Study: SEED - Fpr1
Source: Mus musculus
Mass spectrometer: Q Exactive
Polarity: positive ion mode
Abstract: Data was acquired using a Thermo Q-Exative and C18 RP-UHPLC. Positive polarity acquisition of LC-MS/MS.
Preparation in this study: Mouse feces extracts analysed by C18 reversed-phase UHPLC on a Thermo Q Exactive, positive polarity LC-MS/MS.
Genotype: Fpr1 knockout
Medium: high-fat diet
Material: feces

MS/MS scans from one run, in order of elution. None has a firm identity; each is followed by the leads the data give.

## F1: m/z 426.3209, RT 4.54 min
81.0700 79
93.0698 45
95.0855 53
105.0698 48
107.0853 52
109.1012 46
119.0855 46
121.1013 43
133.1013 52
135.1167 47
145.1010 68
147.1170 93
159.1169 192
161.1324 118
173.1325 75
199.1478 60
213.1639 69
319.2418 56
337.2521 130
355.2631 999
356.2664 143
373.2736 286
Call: Likely Muricholic acid, CC(CCC(=O)O)C1CCC2C3C(O)C(O)C4CC(O)CCC4(C)C3CCC12C (C24H40O5, [M+NH4]+). Likely class: Steroids and steroid derivatives.
Peaks:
  81.0700 C6H9+
  93.0698 C7H9+
  95.0855 C7H11+
  105.0698 C8H9+
  107.0853 C8H11+
  109.1012 C8H13+
  119.0855 C9H11+
  121.1013 C9H13+
  133.1013 C10H13+
  135.1167 C10H15+
  145.1010 C11H13+
  147.1170 C11H15+
  159.1169 C12H15+
  161.1324 C12H17+
  173.1325 C13H17+
  199.1478 C15H19+
  213.1639 C16H21+
  337.2521 C24H33O+ (loss of H11NO4)
  355.2631 C24H35O2+ (loss of H9NO3)
  373.2736 C24H37O3+ (loss of 2 H2O + NH3)
Chance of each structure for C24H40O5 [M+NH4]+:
  Muricholic acid, CC(CCC(=O)O)C1CCC2C3C(O)C(O)C4CC(O)CCC4(C)C3CCC12C, p=0.73
  CC(CCC(=O)O)C1CCC2C3C(O)CC4CC(O)CCC4(C)C3C(O)CC12C, p=0.05
  other, p=0.22

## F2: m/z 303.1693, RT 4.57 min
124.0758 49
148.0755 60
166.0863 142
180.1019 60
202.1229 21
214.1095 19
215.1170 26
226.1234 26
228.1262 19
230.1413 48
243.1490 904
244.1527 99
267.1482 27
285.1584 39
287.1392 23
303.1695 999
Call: [M+H]+ of C17H22N2O3; a weak lead is CCC1=C(C)C(=O)NC1=Cc1[nH]c(C)c(CCC(=O)O)c1C or something close to it. Likely class: Tetrapyrroles and derivatives.
Peaks:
  124.0758 C7H10NO+
  148.0755 C9H10NO+
  166.0863 C9H12NO2+
  180.1019 C10H14NO2+
  243.1490 C15H19N2O+ (loss of C2H4O2)
  303.1695 C17H23N2O3+ (precursor)
Chance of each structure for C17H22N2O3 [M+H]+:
  CCC1=C(C)C(=O)NC1=Cc1[nH]c(C)c(CCC(=O)O)c1C, p=0.15
  CCC1=C(CC)C(=Cc2[nH]cc(CCC(=O)O)c2C)NC1=O, p=0.05
  CCC1=C(C)C(=O)NC1=Cc1cc(C)c(CCCC(=O)O)[nH]1, p=0.04
  other, p=0.76

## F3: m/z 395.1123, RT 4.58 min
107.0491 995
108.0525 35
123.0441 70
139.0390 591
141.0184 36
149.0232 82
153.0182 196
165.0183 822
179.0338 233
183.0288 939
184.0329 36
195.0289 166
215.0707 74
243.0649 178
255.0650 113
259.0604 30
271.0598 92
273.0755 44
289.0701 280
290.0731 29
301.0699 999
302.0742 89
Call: Likely formula C22H18O7 ([M+H]+, ion C22H19O7+). Likely class: Diarylheptanoids.
Peaks:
  107.0491 C7H7O+
  123.0441 C7H7O2+
  139.0390 C7H7O3+
  149.0232 C8H5O3+
  153.0182 C7H5O4+
  165.0183 C8H5O4+
  179.0338 C9H7O4+
  183.0288 C8H7O5+
  195.0289 C9H7O5+
  215.0707 C13H11O3+
  243.0649 C14H11O4+
  255.0650 C15H11O4+
  271.0598 C15H11O5+
  273.0755 C15H13O5+
  289.0701 C15H13O6+
  301.0699 C16H13O6+ (loss of C6H6O)
Chance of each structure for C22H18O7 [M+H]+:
  O=C1c2c(O)cc(O)c(Cc3ccccc3O)c2OC(c2ccc(O)cc2)C1O (in silico), p=0.11
  Gericudranin E, O=C1c2c(cc(O)c(Cc3ccc(O)cc3)c2O)OC(c2ccc(O)cc2)C1O, p=0.04
  O=C1c2c(cc(O)c(Cc3ccccc3O)c2O)OC(c2ccc(O)cc2)C1O (in silico), p=0.03
  other, p=0.82

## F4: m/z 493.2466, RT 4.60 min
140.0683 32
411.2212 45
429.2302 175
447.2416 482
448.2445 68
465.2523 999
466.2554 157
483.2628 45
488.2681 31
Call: Mass differences fit CO to 465.2523, CH2O2 to 447.2416, CH2O2 + H2O to 429.2302.

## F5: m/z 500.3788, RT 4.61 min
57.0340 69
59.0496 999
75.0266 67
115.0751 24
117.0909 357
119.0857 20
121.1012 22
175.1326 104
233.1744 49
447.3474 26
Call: Likely PPG (8), CC(O)COC(C)COC(C)COC(C)COC(C)COC(C)COC(C)COC(C)CO (C24H50O9, [M+NH4]+). Likely class: Organooxygen compounds.
Peaks:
  57.0340 C3H5O+
  59.0496 C3H7O+
  117.0909 C6H13O2+
  175.1326 C9H19O3+
  233.1744 C12H25O4+
Chance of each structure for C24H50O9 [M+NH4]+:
  PPG (8), CC(O)COC(C)COC(C)COC(C)COC(C)COC(C)COC(C)COC(C)CO, p=0.71
  CC(O)COC(C)COC(C)COC(C)COCC(C)OCC(C)OCC(C)OCC(C)O, p=0.06
  other, p=0.23

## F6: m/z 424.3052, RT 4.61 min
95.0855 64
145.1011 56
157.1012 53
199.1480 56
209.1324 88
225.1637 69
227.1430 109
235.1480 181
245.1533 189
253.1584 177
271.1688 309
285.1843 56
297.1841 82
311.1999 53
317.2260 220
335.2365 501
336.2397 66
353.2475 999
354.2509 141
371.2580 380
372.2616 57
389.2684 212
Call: Tentatively 7-Ketodeoxycholic acid, CC(CCC(=O)O)C1CCC2C3C(=O)CC4CC(O)CCC4(C)C3CC(O)C12C (C24H38O5, [M+NH4]+). Likely class: Steroids and steroid derivatives.
Peaks:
  95.0855 C7H11+
  145.1011 C11H13+
  157.1012 C12H13+
  199.1480 C15H19+
  209.1324 C16H17+
  225.1637 C17H21+
  227.1430 C16H19O+
  311.1999 C21H27O2+
  335.2365 C24H31O+ (loss of H11NO4)
  353.2475 C24H33O2+ (loss of H9NO3)
  371.2580 C24H35O3+ (loss of 2 H2O + NH3)
  389.2684 C24H37O4+ (loss of H2O + NH3)
Chance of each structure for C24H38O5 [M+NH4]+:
  7-Ketodeoxycholic acid, CC(CCC(=O)O)C1CCC2C3C(=O)CC4CC(O)CCC4(C)C3CC(O)C12C, p=0.67
  other, p=0.33

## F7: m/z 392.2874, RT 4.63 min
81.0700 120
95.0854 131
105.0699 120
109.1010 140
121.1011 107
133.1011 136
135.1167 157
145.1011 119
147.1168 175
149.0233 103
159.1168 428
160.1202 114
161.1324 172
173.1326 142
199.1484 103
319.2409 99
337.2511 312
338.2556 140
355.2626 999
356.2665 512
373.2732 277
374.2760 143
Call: Likely formula C24H38O4 ([M+H]+, ion C24H39O4+). Likely class: Steroids and steroid derivatives. What was isolated is the M+1 isotope of that ion.

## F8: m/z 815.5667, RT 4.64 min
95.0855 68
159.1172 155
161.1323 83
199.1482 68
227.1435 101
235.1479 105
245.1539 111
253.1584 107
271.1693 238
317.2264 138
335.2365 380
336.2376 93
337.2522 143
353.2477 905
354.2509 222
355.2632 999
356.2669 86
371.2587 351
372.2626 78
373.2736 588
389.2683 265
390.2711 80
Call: Fragments with one fitting formula: 161.1323 C12H17+, 159.1172 C12H15+, 95.0855 C7H11+.

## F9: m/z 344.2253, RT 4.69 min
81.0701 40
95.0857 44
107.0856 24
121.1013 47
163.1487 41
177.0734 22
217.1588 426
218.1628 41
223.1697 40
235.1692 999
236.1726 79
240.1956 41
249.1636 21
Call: Tentative formulas, best first: C18H34NO3S+, score 0.82. The first would be C18H33NO3S as [M+H]+. Under C18H34NO3S+: peaks explained: 240.1956 C14H26NO2+, 235.1692 C15H23O2+, 217.1588 C15H21O+, 163.1487 C12H19+, 121.1013 C9H13+, 95.0857 C7H11+.

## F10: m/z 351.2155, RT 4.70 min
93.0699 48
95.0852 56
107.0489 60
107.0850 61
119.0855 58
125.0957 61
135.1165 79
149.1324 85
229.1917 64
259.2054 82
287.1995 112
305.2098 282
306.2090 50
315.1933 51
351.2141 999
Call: Mass differences fit CH2O2 to 305.2098, CH2O2 + H2O to 287.1995. Fragments with one fitting formula: 149.1324 C11H17+, 135.1165 C10H15+, 119.0855 C9H11+, 107.0850 C8H11+, 107.0489 C7H7O+, 95.0852 C7H11+, 93.0699 C7H9+.

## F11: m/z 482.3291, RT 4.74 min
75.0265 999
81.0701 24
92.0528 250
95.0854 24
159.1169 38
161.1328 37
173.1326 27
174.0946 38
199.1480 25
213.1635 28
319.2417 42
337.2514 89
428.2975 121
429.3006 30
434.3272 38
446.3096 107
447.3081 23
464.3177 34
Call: Tentatively CSCCNC(=O)CCC(C)C1CCC2C3C(O)C(O)C4CC(O)CCC4(C)C3CCC12C (C27H47NO4S, [M+H]+). Likely class: Steroids and steroid derivatives.
Peaks:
  75.0265 C3H7S+
  92.0528 C3H10NS+
  319.2417 C24H31+
  337.2514 C24H33O+
  428.2975 C27H42NOS+ (loss of 3 H2O)
  446.3096 C27H44NO2S+ (loss of 2 H2O)
Chance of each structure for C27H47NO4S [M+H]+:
  CSCCNC(=O)CCC(C)C1CCC2C3C(O)C(O)C4CC(O)CCC4(C)C3CCC12C, p=0.58
  CSCCNC(=O)CCC(C)C1CCC2C3C(O)CC4CC(O)CCC4(C)C3CC(O)C12C, p=0.17
  other, p=0.25

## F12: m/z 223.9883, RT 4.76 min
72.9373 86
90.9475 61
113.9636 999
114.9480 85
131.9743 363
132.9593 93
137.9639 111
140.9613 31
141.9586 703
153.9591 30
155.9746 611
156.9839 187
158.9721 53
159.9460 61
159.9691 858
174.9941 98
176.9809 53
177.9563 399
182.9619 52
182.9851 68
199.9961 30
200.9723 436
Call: Reads as inorganic or metal-containing ion.

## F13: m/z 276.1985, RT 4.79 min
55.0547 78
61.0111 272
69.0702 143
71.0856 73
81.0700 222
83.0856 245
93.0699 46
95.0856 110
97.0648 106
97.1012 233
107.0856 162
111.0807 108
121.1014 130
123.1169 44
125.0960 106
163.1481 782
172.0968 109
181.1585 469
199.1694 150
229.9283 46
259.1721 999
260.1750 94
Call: Tentative formulas, best first: C14H30NO2S+, score 0.79. The first would be C14H29NO2S as [M+H]+. Under C14H30NO2S+: fragment formulas: 259.1721 C14H27O2S+, 199.1694 C12H23O2+, 181.1585 C12H21O+, 163.1481 C12H19+, 125.0960 C8H13O+, 123.1169 C9H15+, 121.1014 C9H13+, 111.0807 C7H11O+, 107.0856 C8H11+, 97.1012 C7H13+, 97.0648 C6H9O+, 95.0856 C7H11+, 93.0699 C7H9+, 83.0856 C6H11+, 81.0700 C6H9+, 71.0856 C5H11+, 69.0702 C5H9+, 61.0111 C2H5S+, 55.0547 C4H7+. Mass differences fit NH3 to 259.1721.

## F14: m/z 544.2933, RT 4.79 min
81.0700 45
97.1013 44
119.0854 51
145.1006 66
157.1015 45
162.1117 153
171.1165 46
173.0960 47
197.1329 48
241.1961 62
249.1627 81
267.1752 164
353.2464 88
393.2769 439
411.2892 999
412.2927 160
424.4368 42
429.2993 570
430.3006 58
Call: Composition C27H46NO8S+; not identified further. A better scan would help confirm this.

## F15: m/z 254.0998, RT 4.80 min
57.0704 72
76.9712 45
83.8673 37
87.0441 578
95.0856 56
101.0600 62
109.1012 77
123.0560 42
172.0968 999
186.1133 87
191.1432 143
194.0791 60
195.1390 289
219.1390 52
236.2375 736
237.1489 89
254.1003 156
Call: Tentatively 2-[acetyl(2-acetyloxyethyl)amino]ethyl acetate, CC(=O)OCCN(CCOC(C)=O)C(C)=O (C10H17NO5, [M+Na]+). A better scan would help confirm this.
Peaks:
  57.0704 C4H9+
  87.0441 C4H7O2+
  95.0856 C7H11+
  101.0600 C5H9O2+
  109.1012 C8H13+
  172.0968 C8H14NO3+ (loss of C2H3NaO2)
  186.1133 C9H16NO3+ (loss of CHNaO2)
  194.0791 C8H13NNaO3+ (loss of C2H4O2)
  254.1003 C10H17NNaO5+ (precursor)
Chance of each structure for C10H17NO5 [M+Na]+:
  2-[acetyl(2-acetyloxyethyl)amino]ethyl acetate, CC(=O)OCCN(CCOC(C)=O)C(C)=O, p=0.59
  other, p=0.41
